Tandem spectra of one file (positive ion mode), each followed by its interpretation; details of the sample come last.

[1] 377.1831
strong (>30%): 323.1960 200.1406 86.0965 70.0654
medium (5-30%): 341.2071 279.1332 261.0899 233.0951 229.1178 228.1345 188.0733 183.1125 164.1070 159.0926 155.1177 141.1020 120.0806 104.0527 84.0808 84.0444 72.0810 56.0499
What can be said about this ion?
Tentatively Asn-Met-Ile, CCC(C)C(NC(=O)C(CCSC)NC(=O)C(N)CC(N)=O)C(=O)O or a related isomer (C15H28N4O5S, [M+H]+). (p = 0.51). RT = 1.7 min.
Peak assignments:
  m/z 56.0499 C3H6N+
  m/z 70.0654 C4H8N+
  m/z 72.0810 C4H10N+
  m/z 84.0444 C4H6NO+
  m/z 84.0808 C5H10N+
  m/z 86.0965 C5H12N+
  m/z 104.0527 C4H10NS+
  m/z 141.1020 C7H13N2O+
  m/z 155.1177 C8H15N2O+
  m/z 164.1070 C10H14NO+
  m/z 183.1125 C9H15N2O2+
  m/z 188.0733 C8H14NO2S+
  m/z 228.1345 C10H18N3O3+
  m/z 229.1178 C10H17N2O4+
  m/z 233.0951 C9H17N2O3S+
  m/z 261.0899 C10H17N2O4S+
  m/z 279.1332 C14H19N2O4+

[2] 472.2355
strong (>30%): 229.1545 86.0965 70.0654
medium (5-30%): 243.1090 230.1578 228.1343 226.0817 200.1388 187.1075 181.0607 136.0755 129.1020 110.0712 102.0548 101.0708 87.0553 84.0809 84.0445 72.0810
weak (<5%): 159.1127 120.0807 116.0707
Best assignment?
Fragments with one fitting formula: 110.0712 C5H8N3+, 102.0548 C4H8NO2+, 101.0708 C4H9N2O+, 87.0553 C3H7N2O+, 86.0965 C5H12N+, 84.0809 C5H10N+, 84.0445 C4H6NO+, 72.0810 C4H10N+, 70.0654 C4H8N+. Possible markers: 86.0965 (leucine or isoleucine immonium), 70.0654 (proline immonium). RT = 1.7 min

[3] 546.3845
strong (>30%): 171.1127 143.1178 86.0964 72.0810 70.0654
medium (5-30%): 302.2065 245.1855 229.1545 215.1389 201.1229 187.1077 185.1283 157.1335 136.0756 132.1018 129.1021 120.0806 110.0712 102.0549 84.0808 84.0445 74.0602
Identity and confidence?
Fragments with one fitting formula: 171.1127 C8H15N2O2+, 157.1335 C8H17N2O+, 143.1178 C7H15N2O+, 132.1018 C6H14NO2+, 110.0712 C5H8N3+, 102.0549 C4H8NO2+, 86.0964 C5H12N+, 84.0808 C5H10N+, 84.0445 C4H6NO+, 74.0602 C3H8NO+, 72.0810 C4H10N+, 70.0654 C4H8N+. Possible markers: 86.0964 (leucine or isoleucine immonium), 70.0654 (proline immonium). RT = 1.8 min

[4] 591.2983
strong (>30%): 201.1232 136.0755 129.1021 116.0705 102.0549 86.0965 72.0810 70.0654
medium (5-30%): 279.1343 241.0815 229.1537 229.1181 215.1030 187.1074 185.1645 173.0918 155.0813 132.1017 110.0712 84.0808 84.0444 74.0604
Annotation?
Fragments with one fitting formula: 173.0918 C7H13N2O3+, 155.0813 C7H11N2O2+, 132.1017 C6H14NO2+, 116.0705 C5H10NO2+, 110.0712 C5H8N3+, 102.0549 C4H8NO2+, 86.0965 C5H12N+, 84.0808 C5H10N+, 84.0444 C4H6NO+, 74.0604 C3H8NO+, 72.0810 C4H10N+, 70.0654 C4H8N+. Possible markers: 110.0712 (histidine immonium), 86.0965 (leucine or isoleucine immonium), 84.0808 (lysine or pipecolate immonium). Ranked ion formulas (unconfirmed): C24H43N6O11+ (score 0.11, explains 100%). RT = 1.7 min

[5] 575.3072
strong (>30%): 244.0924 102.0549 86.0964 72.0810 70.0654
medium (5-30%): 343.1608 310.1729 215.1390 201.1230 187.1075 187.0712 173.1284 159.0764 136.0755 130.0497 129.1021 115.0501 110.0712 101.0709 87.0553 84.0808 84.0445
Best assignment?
Fragments with one fitting formula: 173.1284 C8H17N2O2+, 159.0764 C6H11N2O3+, 130.0497 C5H8NO3+, 115.0501 C4H7N2O2+, 110.0712 C5H8N3+, 102.0549 C4H8NO2+, 101.0709 C4H9N2O+, 87.0553 C3H7N2O+, 86.0964 C5H12N+, 84.0808 C5H10N+, 84.0445 C4H6NO+, 72.0810 C4H10N+, 70.0654 C4H8N+. Possible markers: 86.0964 (leucine or isoleucine immonium), 84.0445 (glutamate or glutamine fragment), 70.0654 (proline immonium). RT = 1.7 min

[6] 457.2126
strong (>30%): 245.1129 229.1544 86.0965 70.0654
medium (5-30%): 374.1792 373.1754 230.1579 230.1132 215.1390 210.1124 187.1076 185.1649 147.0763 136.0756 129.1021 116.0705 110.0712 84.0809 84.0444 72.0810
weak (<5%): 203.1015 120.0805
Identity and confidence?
Fragments with one fitting formula: 147.0763 C5H11N2O3+, 116.0705 C5H10NO2+, 110.0712 C5H8N3+, 86.0965 C5H12N+, 84.0809 C5H10N+, 84.0444 C4H6NO+, 72.0810 C4H10N+, 70.0654 C4H8N+. Possible markers: 86.0965 (leucine or isoleucine immonium), 84.0809 (lysine or pipecolate immonium), 70.0654 (proline immonium). RT = 1.7 min

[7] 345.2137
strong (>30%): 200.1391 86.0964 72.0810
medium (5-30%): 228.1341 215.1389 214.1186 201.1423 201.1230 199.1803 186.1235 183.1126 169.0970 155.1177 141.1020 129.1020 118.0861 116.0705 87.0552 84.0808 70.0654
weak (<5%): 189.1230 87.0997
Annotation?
Tentatively Asn-Ile-Val, CCC(C)C(NC(=O)C(N)CC(N)=O)C(=O)NC(C(=O)O)C(C)C or a related isomer (C15H28N4O5, [M+H]+). (p = 0.52). RT = 1.6 min.
Chance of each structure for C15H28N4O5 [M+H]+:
  Asn-Ile-Val, CCC(C)C(NC(=O)C(N)CC(N)=O)C(=O)NC(C(=O)O)C(C)C, p=0.29
  Asn-Leu-Val, CC(C)CC(NC(=O)C(N)CC(N)=O)C(=O)NC(C(=O)O)C(C)C, p=0.07
  not listed, p=0.64
Peak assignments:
  m/z 70.0654 C4H8N+
  m/z 72.0810 C4H10N+
  m/z 84.0808 C5H10N+
  m/z 86.0964 C5H12N+
  m/z 87.0552 C3H7N2O+
  m/z 116.0705 C5H10NO2+
  m/z 118.0861 C5H12NO2+
  m/z 141.1020 C7H13N2O+
  m/z 155.1177 C8H15N2O+
  m/z 169.0970 C8H13N2O2+
  m/z 183.1126 C9H15N2O2+
  m/z 186.1235 C8H16N3O2+
  m/z 189.1230 C8H17N2O3+
  m/z 199.1803 C11H23N2O+
  m/z 200.1391 C9H18N3O2+
  m/z 201.1230 C9H17N2O3+
  m/z 214.1186 C9H16N3O3+
  m/z 215.1389 C10H19N2O3+
  m/z 228.1341 C10H18N3O3+

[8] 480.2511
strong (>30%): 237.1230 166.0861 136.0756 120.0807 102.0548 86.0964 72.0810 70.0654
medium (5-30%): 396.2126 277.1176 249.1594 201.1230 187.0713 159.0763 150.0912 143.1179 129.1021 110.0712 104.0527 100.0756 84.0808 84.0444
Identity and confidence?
Fragments with one fitting formula: 159.0763 C6H11N2O3+, 150.0912 C9H12NO+, 143.1179 C7H15N2O+, 110.0712 C5H8N3+, 102.0548 C4H8NO2+, 100.0756 C5H10NO+, 86.0964 C5H12N+, 84.0808 C5H10N+, 84.0444 C4H6NO+, 72.0810 C4H10N+, 70.0654 C4H8N+. Possible markers: 110.0712 (histidine immonium), 86.0964 (leucine or isoleucine immonium), 84.0808 (lysine or pipecolate immonium). Ranked ion formulas (unconfirmed): C24H38N3O5S+ (score 0.17, explains 96%). RT = 1.8 min

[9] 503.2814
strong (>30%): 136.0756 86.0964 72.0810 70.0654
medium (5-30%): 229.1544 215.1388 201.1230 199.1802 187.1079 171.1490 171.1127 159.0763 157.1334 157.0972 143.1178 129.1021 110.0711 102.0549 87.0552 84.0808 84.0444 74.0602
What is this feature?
Fragments with one fitting formula: 171.1127 C8H15N2O2+, 159.0763 C6H11N2O3+, 157.1334 C8H17N2O+, 157.0972 C7H13N2O2+, 143.1178 C7H15N2O+, 110.0711 C5H8N3+, 102.0549 C4H8NO2+, 87.0552 C3H7N2O+, 86.0964 C5H12N+, 84.0808 C5H10N+, 84.0444 C4H6NO+, 74.0602 C3H8NO+, 72.0810 C4H10N+, 70.0654 C4H8N+. Possible markers: 110.0711 (histidine immonium), 86.0964 (leucine or isoleucine immonium), 84.0808 (lysine or pipecolate immonium). Ranked ion formulas (unconfirmed): C21H39N6O8+ (score 0.08, explains 100%). RT = 1.7 min

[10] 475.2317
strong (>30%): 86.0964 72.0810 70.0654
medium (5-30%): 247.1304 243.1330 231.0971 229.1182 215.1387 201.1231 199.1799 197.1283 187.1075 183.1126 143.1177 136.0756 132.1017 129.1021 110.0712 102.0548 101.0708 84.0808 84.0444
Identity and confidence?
Fragments with one fitting formula: 143.1177 C7H15N2O+, 132.1017 C6H14NO2+, 110.0712 C5H8N3+, 102.0548 C4H8NO2+, 101.0708 C4H9N2O+, 86.0964 C5H12N+, 84.0808 C5H10N+, 84.0444 C4H6NO+, 72.0810 C4H10N+, 70.0654 C4H8N+. Possible markers: 86.0964 (leucine or isoleucine immonium), 84.0808 (lysine or pipecolate immonium), 70.0654 (proline immonium). RT = 1.7 min

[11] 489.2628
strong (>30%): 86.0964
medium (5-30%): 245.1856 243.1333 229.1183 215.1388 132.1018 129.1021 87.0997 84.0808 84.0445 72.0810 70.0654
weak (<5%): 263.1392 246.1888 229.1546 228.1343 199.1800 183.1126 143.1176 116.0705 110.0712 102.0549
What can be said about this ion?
Fragments with one fitting formula: 132.1018 C6H14NO2+, 86.0964 C5H12N+, 84.0808 C5H10N+, 84.0445 C4H6NO+, 72.0810 C4H10N+, 70.0654 C4H8N+. Possible markers: 86.0964 (leucine or isoleucine immonium), 70.0654 (proline immonium). Ranked ion formulas (unconfirmed): C23H41N2O7S+ (score 0.10, explains 93%). RT = 1.8 min

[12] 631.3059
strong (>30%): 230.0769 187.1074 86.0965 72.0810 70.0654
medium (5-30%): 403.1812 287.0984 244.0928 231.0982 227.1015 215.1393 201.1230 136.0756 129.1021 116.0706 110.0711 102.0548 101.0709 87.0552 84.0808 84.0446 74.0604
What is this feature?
Fragments with one fitting formula: 116.0706 C5H10NO2+, 110.0711 C5H8N3+, 102.0548 C4H8NO2+, 101.0709 C4H9N2O+, 87.0552 C3H7N2O+, 86.0965 C5H12N+, 84.0808 C5H10N+, 84.0446 C4H6NO+, 74.0604 C3H8NO+, 72.0810 C4H10N+, 70.0654 C4H8N+. Possible markers: 86.0965 (leucine or isoleucine immonium), 84.0808 (lysine or pipecolate immonium), 84.0446 (glutamate or glutamine fragment). RT = 1.7 min

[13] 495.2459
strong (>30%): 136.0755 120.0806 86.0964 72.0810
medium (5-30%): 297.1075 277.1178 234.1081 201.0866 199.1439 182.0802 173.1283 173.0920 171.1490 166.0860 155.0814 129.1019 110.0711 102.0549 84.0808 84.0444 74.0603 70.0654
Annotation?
Ion formula probably C23H35N4O8+. A better scan would help confirm this. (p = 0.66). RT = 1.7 min.
Peak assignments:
  m/z 70.0654 C4H8N+
  m/z 72.0810 C4H10N+
  m/z 74.0603 C3H8NO+
  m/z 84.0444 C4H6NO+
  m/z 84.0808 C5H10N+
  m/z 86.0964 C5H12N+
  m/z 102.0549 C4H8NO2+
  m/z 110.0711 C5H8N3+
  m/z 155.0814 C7H11N2O2+
  m/z 166.0860 C9H12NO2+
  m/z 171.1490 C9H19N2O+
  m/z 173.0920 C7H13N2O3+
  m/z 173.1283 C8H17N2O2+
  m/z 182.0802 C9H12NO3+
  m/z 199.1439 C10H19N2O2+
  m/z 201.0866 C8H13N2O4+
  m/z 234.1081 C8H16N3O5+
  m/z 277.1178 C14H17N2O4+
  m/z 297.1075 C13H17N2O6+

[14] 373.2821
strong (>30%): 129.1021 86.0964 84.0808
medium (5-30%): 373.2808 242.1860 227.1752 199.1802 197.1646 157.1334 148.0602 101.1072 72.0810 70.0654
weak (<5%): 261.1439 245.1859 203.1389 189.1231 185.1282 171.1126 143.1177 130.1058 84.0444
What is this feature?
Tentatively Lys-Ile-Leu, CCC(C)C(NC(=O)C(N)CCCCN)C(=O)NC(CC(C)C)C(=O)O or a related isomer (C18H36N4O4, [M+H]+). (p = 0.52). RT = 1.6 min.
Peak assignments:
  m/z 70.0654 C4H8N+
  m/z 72.0810 C4H10N+
  m/z 84.0808 C5H10N+
  m/z 86.0964 C5H12N+
  m/z 101.1072 C5H13N2+
  m/z 143.1177 C7H15N2O+
  m/z 148.0602 C5H10NO4+
  m/z 157.1334 C8H17N2O+
  m/z 197.1646 C11H21N2O+
  m/z 199.1802 C11H23N2O+
  m/z 203.1389 C9H19N2O3+
  m/z 227.1752 C12H23N2O2+
  m/z 242.1860 C12H24N3O2+
  m/z 373.2808 precursor

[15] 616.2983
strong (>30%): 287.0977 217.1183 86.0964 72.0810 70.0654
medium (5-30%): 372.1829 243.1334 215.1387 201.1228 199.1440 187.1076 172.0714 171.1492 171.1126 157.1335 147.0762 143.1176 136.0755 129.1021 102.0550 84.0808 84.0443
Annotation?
Fragments with one fitting formula: 172.0714 C6H10N3O3+, 171.1492 C9H19N2O+, 157.1335 C8H17N2O+, 147.0762 C5H11N2O3+, 102.0550 C4H8NO2+, 86.0964 C5H12N+, 84.0808 C5H10N+, 84.0443 C4H6NO+, 72.0810 C4H10N+, 70.0654 C4H8N+. Possible markers: 86.0964 (leucine or isoleucine immonium), 84.0808 (lysine or pipecolate immonium), 70.0654 (proline immonium). RT = 1.7 min

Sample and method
Sample origin: Mus musculus
Instrument: Q Exactive
This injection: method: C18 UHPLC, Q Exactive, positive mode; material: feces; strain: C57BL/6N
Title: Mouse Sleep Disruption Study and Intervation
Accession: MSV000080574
